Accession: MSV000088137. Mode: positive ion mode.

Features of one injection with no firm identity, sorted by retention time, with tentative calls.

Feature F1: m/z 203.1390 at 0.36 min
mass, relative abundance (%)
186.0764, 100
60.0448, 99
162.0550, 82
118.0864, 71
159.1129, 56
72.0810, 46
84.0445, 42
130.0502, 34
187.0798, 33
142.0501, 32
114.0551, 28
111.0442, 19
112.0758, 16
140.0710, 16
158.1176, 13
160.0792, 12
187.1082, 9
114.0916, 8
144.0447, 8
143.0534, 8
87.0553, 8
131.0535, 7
C9H19N2O3+; most likely C9H18N2O3 as [M+H]+. No structure assigned.

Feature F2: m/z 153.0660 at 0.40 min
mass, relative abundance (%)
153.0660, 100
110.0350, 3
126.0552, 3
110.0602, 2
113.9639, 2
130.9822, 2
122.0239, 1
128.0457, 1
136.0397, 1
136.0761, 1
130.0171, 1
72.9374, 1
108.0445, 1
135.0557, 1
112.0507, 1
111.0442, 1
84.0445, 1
Peaks explained: 126.0552 C6H8NO2+, 122.0239 C6H4NO2+, 110.0602 C6H8NO+. Ion formula C7H9N2O2+; adduct and structure open.

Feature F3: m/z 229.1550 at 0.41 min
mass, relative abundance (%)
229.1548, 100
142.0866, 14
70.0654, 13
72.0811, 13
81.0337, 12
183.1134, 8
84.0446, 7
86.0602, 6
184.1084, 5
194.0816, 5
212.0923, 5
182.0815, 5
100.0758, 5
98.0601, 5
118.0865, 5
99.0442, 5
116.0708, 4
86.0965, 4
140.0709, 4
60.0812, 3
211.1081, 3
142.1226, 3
Ion formula probably C11H21N2O3+.

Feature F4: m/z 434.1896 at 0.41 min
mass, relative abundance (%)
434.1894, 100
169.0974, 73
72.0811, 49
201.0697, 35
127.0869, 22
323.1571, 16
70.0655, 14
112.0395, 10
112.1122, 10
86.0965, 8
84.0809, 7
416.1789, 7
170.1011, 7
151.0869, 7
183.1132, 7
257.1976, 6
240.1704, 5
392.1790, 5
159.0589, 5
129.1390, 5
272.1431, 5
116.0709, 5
Assigned ions: 169.0974 C8H13N2O2+, 127.0869 C6H11N2O+, 72.0811 C4H10N+. C17H32N5O4S2+; most likely C17H31N5O4S2 as [M+H]+. No structure assigned.

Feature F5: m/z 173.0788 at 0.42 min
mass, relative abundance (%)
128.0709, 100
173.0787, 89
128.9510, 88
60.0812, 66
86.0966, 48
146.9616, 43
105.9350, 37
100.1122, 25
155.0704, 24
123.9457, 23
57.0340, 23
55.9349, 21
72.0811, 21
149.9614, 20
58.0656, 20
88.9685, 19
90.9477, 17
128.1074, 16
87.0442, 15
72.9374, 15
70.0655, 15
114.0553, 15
Reads as inorganic or metal-containing ion. This scan alone may not settle the call.

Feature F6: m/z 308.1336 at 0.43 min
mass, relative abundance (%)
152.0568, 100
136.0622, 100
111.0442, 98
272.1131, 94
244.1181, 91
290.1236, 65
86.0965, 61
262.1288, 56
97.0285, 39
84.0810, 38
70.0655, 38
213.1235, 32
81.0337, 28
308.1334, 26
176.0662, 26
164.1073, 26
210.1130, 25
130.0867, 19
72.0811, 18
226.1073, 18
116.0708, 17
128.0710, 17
Ion formula C12H22NO8+; adduct and structure open. This scan alone may not settle the call.

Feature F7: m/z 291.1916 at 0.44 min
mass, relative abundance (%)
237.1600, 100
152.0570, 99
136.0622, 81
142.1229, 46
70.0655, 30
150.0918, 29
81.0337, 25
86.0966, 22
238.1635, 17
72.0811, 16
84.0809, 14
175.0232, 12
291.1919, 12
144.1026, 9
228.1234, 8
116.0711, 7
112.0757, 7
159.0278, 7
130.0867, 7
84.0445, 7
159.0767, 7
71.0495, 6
Ion formula probably C13H27N2O5+. Another ion of the same compound would help confirm this.

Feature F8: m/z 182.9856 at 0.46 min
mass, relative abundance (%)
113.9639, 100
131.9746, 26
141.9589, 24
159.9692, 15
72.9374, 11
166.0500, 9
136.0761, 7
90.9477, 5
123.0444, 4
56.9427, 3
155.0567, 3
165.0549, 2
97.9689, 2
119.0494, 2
Reads as inorganic or metal-containing ion.

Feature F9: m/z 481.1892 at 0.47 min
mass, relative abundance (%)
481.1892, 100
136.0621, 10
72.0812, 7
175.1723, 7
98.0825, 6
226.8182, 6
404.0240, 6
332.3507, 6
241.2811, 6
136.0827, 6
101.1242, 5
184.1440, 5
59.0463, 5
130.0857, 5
Ion formula probably C18H34NaO13+. Another ion of the same compound would help confirm this.

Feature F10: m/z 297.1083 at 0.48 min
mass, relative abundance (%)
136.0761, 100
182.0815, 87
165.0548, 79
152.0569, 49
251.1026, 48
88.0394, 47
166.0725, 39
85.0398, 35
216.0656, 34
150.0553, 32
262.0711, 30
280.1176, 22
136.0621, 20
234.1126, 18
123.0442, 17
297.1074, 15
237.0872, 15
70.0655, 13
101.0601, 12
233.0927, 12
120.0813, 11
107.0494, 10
[M+H]+ of C13H16N2O6; probably Aspartyltyrosine, NC(CC(=O)O)C(=O)NC(Cc1ccc(O)cc1)C(=O)O or a near isomer.
Ranked candidates for C13H16N2O6 [M+H]+: Aspartyltyrosine, NC(CC(=O)O)C(=O)NC(Cc1ccc(O)cc1)C(=O)O (0.75); NC(CC(=O)NC(Cc1ccc(O)cc1)C(=O)O)C(=O)O (0.03); not listed (0.22)

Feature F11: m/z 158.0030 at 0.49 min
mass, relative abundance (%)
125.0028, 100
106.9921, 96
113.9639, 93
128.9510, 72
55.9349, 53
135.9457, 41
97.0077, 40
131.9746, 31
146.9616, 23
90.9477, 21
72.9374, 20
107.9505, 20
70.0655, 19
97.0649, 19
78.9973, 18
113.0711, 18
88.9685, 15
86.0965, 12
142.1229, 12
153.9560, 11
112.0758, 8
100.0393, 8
Reads as inorganic or metal-containing ion.

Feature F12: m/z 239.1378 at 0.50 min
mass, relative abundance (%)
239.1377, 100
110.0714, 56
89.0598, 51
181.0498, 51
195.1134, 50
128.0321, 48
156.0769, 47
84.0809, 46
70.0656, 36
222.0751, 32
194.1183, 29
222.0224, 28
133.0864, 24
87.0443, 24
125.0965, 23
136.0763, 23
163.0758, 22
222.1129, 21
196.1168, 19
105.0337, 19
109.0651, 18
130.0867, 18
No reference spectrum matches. No confident formula. Fragments with one fitting formula: 89.0598 C4H9O2+, 84.0809 C5H10N+, 70.0656 C4H8N+. Possible markers: 89.0598 (polyethylene glycol unit), 84.0809 (lysine or pipecolate immonium), 70.0656 (proline immonium).

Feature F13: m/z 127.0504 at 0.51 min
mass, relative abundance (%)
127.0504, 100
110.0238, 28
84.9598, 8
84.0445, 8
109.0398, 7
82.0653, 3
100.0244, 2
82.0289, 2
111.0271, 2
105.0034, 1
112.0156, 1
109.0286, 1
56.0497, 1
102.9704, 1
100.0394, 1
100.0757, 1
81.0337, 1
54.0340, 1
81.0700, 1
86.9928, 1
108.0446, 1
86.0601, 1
[M+H]+ of C5H6N2O2, probably Thymine, Cc1cnc(O)nc1O.
Ranked candidates for C5H6N2O2 [M+H]+: Thymine, Cc1cnc(O)nc1O (0.86); not listed (0.14)

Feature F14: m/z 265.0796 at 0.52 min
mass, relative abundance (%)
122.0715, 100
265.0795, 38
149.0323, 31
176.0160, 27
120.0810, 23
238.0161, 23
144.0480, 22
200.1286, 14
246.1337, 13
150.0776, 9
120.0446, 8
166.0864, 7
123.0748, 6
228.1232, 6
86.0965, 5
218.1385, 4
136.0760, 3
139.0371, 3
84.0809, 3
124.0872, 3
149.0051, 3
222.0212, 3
Ion formula probably C10H14N2NaO5+. This scan alone may not settle the call.

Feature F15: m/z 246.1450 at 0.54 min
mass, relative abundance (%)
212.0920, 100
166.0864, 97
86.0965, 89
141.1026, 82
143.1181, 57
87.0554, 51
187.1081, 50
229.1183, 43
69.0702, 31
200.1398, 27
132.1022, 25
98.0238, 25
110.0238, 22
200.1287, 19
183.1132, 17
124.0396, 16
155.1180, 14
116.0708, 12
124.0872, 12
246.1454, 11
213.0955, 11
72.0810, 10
Main product ions: 166.0864 C9H12NO2+, 141.1026 C7H13N2O+, 86.0965 C5H12N+. C10H20N3O4+; most likely C10H19N3O4 as [M+H]+. No structure assigned.
Ranked candidates for C10H19N3O4 [M+H]+: Asparaginyl-Isoleucine, CCC(C)C(NC(=O)C(N)CC(N)=O)C(=O)O (0.18); Asn-Leu, CC(C)CC(NC(=O)C(N)CC(N)=O)C(=O)O (0.04); not listed (0.78)
